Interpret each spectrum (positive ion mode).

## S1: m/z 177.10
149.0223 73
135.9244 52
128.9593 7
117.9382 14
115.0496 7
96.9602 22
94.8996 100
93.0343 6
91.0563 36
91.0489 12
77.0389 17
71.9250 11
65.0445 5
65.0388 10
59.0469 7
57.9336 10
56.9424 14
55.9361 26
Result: Likely inorganic or metal-containing ion. A better scan would help confirm this. RT = 504 s

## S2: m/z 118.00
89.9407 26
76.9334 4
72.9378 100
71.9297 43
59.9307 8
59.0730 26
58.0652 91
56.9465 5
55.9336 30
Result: Likely inorganic or metal-containing ion. RT = 504 s

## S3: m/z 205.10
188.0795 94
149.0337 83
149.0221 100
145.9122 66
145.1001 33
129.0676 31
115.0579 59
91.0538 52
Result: Likely inorganic or metal-containing ion. A better scan would help confirm this. RT = 504 s

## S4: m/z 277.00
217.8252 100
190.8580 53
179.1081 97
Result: Likely inorganic or metal-containing ion. A better scan would help confirm this. RT = 504 s

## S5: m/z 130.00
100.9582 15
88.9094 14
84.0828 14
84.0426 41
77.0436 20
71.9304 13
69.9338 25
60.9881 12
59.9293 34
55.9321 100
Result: Likely inorganic or metal-containing ion. RT = 504 s

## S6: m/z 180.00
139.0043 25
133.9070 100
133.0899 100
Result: Likely inorganic or metal-containing ion. A better scan would help confirm this. RT = 504 s

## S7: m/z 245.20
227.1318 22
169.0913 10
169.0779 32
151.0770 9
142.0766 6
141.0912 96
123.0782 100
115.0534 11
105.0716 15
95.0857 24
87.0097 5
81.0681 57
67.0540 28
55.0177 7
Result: Likely inorganic or metal-containing ion. A better scan would help confirm this. RT = 505 s

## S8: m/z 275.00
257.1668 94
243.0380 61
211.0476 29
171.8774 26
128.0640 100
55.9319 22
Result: Likely inorganic or metal-containing ion. A better scan would help confirm this. RT = 505 s

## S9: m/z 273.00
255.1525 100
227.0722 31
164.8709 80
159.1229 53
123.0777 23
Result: Likely inorganic or metal-containing ion. A better scan would help confirm this. RT = 505 s

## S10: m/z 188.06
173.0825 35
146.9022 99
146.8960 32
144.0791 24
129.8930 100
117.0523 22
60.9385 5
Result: Likely inorganic or metal-containing ion. RT = 505 s

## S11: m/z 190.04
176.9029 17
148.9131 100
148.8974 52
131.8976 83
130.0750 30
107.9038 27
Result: Likely inorganic or metal-containing ion. A better scan would help confirm this. RT = 506 s

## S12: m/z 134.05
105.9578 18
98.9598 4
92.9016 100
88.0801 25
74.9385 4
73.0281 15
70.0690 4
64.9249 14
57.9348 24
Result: Likely inorganic or metal-containing ion. RT = 506 s

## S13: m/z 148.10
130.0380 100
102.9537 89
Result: Likely inorganic or metal-containing ion. A better scan would help confirm this. RT = 506 s

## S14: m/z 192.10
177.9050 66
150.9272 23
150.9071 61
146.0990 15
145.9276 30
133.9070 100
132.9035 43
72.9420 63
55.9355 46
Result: Likely inorganic or metal-containing ion. A better scan would help confirm this. RT = 506 s

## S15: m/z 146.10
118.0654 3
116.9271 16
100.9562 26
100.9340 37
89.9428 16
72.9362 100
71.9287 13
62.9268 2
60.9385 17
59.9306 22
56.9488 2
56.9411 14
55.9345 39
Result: Likely inorganic or metal-containing ion. RT = 506 s

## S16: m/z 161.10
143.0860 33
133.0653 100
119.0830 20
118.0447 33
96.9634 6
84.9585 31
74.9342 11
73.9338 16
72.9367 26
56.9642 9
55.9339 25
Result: Likely inorganic or metal-containing ion. A better scan would help confirm this. RT = 506 s

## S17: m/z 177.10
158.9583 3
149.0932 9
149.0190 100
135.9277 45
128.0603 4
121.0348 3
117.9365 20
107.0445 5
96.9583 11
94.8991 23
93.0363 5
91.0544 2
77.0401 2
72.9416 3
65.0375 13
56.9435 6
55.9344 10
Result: Likely inorganic or metal-containing ion. A better scan would help confirm this. RT = 506 s

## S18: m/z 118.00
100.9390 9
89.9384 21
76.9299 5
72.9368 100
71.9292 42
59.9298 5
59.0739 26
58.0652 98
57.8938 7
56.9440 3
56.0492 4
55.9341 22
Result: Likely inorganic or metal-containing ion. RT = 507 s

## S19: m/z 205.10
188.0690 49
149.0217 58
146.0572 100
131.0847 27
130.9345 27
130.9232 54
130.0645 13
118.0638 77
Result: Likely inorganic or metal-containing ion. A better scan would help confirm this. RT = 507 s

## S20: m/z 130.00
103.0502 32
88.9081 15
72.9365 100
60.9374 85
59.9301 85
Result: Likely inorganic or metal-containing ion. RT = 507 s

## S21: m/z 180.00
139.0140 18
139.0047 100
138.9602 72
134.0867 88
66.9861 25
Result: Likely inorganic or metal-containing ion. A better scan would help confirm this. RT = 507 s

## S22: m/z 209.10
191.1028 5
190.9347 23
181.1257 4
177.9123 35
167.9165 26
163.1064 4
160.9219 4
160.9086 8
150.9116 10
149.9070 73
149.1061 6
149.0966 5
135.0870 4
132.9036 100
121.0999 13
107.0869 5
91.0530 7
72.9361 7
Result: Likely inorganic or metal-containing ion. RT = 507 s

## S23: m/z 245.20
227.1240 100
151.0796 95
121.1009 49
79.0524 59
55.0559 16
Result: Likely inorganic or metal-containing ion. A better scan would help confirm this. RT = 507 s

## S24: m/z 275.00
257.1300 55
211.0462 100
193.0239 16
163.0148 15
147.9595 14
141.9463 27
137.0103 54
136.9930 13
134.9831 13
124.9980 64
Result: Likely inorganic or metal-containing ion. A better scan would help confirm this. RT = 507 s

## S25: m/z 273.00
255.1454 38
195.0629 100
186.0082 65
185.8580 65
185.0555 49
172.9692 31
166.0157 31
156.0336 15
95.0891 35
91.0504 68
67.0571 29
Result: Likely inorganic or metal-containing ion. A better scan would help confirm this. RT = 508 s

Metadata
Sample origin: Mus musculus
Mass spectrometer: ABI Sciex 5600 TripleTOF
Preparation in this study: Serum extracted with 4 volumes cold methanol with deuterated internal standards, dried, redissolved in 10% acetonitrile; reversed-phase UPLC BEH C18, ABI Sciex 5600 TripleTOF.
Material: serum
Genotype: Ahr knockout (Ahr-/-)
Treatment: none (chow diet)
Run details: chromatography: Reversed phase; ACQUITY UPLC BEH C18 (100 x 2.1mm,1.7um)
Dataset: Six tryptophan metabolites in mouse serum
